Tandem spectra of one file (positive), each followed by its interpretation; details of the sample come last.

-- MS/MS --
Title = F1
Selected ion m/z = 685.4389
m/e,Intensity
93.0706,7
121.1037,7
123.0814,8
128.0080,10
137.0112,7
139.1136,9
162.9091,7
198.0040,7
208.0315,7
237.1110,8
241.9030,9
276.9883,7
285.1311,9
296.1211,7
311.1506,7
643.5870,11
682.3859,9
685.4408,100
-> Tentative composition C42H63NaO4P+. Another ion of the same compound would help confirm this. Eluted at 557 s.

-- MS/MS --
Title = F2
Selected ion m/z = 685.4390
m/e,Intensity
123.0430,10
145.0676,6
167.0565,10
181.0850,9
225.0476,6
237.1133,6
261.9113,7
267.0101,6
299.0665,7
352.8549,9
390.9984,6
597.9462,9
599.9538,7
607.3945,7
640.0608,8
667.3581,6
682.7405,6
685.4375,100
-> Tentative composition C42H63NaO4P+. Another ion of the same compound would help confirm this. Eluted at 557 s.

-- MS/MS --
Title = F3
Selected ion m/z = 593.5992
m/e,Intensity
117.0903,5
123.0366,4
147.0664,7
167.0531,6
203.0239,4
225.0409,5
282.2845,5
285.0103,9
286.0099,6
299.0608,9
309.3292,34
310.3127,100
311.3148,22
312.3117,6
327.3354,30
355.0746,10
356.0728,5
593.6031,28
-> [M+H]+ of C38H76N2O2; probably CCCCCCCCCCCCCCCCCC(=O)NCCNC(=O)CCCCCCCCCCCCCCCCC or a near isomer. Class: Fatty Acyls. (p = 0.70). Eluted at 559 s.
Ranked candidates for C38H76N2O2 [M+H]+: CCCCCCCCCCCCCCCCCC(=O)NCCNC(=O)CCCCCCCCCCCCCCCCC, p=70%; something else, p=30%

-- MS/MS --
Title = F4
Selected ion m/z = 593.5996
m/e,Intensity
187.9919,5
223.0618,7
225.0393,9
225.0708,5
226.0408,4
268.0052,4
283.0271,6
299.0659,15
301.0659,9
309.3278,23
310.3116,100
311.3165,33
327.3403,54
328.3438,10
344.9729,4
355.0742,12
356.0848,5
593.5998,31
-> Ion C38H77N2O2+, likely [M+H]+ of C38H76N2O2; structure open. A better scan would help confirm this. (p = 0.70). Eluted at 560 s.
Ranked candidates for C38H76N2O2 [M+H]+: CCCCCCCCCCCCCCCCCC(=O)NCCNC(=O)CCCCCCCCCCCCCCCCC, p=30%; CC(C)CCCCCCCCCCCCCCC(=O)NCCNC(=O)CCCCCCCCCCCCCCC(C)C, p=6%; something else, p=64%

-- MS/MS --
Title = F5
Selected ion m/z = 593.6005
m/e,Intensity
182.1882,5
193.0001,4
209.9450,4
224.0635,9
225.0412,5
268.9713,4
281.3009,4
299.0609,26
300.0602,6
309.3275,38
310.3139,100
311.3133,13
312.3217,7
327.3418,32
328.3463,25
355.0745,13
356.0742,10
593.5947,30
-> Ion C38H77N2O2+, likely [M+H]+ of C38H76N2O2; structure open. Much of the strong signal is not assigned to this ion. Eluted at 562 s.

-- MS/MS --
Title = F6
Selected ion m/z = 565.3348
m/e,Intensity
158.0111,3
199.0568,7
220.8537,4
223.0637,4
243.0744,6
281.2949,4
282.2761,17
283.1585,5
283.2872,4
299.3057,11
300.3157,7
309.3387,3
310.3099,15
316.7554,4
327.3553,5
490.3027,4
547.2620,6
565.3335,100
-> Mass differences fit C2H5NO2 to 490.3027. Eluted at 563 s.

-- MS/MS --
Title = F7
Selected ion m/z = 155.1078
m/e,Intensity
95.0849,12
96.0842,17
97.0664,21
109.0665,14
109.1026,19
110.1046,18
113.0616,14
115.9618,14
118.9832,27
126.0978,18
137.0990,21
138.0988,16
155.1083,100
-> Mass differences fit C3H6 to 113.0616, CH2O2 to 109.1026, C2H6O to 109.0665. Tentative composition C9H15O2+. Eluted at 564 s.

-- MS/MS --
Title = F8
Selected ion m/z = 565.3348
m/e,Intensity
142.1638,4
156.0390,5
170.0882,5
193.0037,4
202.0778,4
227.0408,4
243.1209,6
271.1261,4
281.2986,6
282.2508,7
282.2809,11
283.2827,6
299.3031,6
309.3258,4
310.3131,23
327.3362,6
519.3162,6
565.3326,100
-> Unassigned. Eluted at 564 s.

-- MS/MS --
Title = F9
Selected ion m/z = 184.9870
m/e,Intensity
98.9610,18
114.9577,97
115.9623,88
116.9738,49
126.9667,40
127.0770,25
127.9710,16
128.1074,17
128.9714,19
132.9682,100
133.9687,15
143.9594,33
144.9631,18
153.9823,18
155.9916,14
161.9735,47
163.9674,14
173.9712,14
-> Reads as inorganic or metal-containing ion. (p = 0.65). Eluted at 566 s.

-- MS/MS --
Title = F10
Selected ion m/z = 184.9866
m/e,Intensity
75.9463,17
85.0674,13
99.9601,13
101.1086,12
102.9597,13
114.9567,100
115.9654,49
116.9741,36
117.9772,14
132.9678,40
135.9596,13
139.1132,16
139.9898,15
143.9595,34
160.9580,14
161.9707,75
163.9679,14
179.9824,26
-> Reads as inorganic or metal-containing ion. (p = 0.80). Eluted at 567 s.

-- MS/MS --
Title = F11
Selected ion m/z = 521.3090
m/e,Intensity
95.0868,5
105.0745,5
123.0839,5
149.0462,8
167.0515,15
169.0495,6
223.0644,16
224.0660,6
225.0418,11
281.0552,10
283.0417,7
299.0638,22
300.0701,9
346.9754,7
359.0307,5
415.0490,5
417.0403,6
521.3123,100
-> Reads as siloxane background ion. A better scan would help confirm this. (p = 0.92). Eluted at 568 s.

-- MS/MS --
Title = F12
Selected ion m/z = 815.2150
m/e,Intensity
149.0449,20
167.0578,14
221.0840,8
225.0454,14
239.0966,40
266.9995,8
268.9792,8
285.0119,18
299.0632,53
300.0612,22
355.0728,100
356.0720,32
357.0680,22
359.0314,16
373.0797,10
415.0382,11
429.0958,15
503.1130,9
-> Reads as siloxane background ion. (p = 0.95). Eluted at 570 s.

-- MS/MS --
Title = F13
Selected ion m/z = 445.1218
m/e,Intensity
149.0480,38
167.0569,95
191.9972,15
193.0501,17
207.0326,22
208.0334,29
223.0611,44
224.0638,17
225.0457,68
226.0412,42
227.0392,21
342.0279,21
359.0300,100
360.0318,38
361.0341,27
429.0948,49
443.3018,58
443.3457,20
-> Tentative composition C20H26KN2O5S+. A better scan would help confirm this. Eluted at 570 s.

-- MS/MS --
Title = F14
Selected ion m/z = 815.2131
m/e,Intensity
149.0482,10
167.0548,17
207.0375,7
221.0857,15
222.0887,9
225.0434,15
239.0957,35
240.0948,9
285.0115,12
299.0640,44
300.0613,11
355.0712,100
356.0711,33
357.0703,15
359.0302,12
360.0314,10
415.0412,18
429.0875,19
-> Reads as siloxane background ion. (p = 0.95). Eluted at 571 s.

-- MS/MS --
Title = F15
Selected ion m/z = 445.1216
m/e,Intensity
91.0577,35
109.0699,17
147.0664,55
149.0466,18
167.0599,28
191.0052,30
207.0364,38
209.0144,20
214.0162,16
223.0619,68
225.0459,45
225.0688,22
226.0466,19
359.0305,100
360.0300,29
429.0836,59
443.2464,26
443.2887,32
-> Tentative composition C20H26KN2O5S+. A better scan would help confirm this. (p = 0.71). Eluted at 571 s.

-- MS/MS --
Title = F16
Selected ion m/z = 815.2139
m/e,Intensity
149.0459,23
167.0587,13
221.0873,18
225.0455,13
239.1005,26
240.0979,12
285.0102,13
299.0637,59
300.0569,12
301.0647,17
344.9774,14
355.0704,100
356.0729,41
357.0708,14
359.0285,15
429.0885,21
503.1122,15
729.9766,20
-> Reads as siloxane background ion. (p = 0.95). Eluted at 572 s.

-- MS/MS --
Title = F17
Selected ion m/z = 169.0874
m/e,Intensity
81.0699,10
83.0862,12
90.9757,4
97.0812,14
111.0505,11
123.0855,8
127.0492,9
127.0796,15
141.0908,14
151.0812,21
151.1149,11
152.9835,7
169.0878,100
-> Mass differences fit C3H2O3 to 83.0862. Composition C9H13O3+; not identified further. A better scan would help confirm this. Eluted at 572 s.

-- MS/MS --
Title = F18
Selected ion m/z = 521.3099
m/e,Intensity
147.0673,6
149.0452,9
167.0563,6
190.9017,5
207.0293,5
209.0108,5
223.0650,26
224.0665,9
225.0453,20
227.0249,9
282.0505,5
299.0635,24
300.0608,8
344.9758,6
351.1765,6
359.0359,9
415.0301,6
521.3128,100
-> Reads as siloxane background ion. A better scan would help confirm this. (p = 0.93). Eluted at 572 s.

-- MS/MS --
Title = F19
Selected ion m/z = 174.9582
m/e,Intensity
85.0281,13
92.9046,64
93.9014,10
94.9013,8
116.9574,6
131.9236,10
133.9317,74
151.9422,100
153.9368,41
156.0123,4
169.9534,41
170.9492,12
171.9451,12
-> Reads as inorganic or metal-containing ion. (p = 0.80). Eluted at 575 s.

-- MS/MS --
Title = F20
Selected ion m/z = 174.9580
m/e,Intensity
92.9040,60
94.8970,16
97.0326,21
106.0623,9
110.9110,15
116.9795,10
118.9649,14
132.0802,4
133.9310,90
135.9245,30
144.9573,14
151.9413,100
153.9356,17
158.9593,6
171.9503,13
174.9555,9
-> Reads as inorganic or metal-containing ion. (p = 0.80). Eluted at 576 s.

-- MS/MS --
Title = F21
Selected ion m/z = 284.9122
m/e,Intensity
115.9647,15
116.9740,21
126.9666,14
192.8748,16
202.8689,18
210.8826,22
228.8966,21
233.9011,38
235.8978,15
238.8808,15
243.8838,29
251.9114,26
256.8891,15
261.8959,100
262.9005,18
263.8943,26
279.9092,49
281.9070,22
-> Reads as inorganic or metal-containing ion. (p = 0.80). Eluted at 579 s.

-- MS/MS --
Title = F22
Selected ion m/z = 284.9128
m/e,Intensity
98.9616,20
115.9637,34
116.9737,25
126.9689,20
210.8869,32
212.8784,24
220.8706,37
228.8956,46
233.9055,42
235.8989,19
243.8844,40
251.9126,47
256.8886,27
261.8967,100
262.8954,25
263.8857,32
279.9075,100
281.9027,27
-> Reads as inorganic or metal-containing ion. (p = 0.65). Eluted at 581 s.

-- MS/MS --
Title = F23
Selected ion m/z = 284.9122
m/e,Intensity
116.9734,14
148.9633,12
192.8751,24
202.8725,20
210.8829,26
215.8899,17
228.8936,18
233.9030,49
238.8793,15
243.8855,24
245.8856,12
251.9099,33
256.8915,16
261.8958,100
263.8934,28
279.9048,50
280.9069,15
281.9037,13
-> Reads as inorganic or metal-containing ion. (p = 0.80). Eluted at 581 s.

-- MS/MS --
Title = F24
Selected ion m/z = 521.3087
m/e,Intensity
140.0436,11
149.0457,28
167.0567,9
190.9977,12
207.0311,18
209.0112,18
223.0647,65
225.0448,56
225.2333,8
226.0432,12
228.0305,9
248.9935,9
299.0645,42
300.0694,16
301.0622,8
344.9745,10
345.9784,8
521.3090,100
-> Reads as siloxane background ion. A better scan would help confirm this. (p = 0.93). Eluted at 582 s.

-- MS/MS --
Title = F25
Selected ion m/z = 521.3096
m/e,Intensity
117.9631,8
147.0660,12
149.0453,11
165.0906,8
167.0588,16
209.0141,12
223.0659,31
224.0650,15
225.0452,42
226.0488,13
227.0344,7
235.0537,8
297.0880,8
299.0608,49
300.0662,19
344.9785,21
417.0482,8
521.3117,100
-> Reads as siloxane background ion. A better scan would help confirm this. (p = 0.93). Eluted at 583 s.

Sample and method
Mass spectrometer: maXis
Sample: run type: pooled QC
Dataset: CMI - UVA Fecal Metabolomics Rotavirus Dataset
Keywords: CMI, GNPS, Fecal, Metabolomics
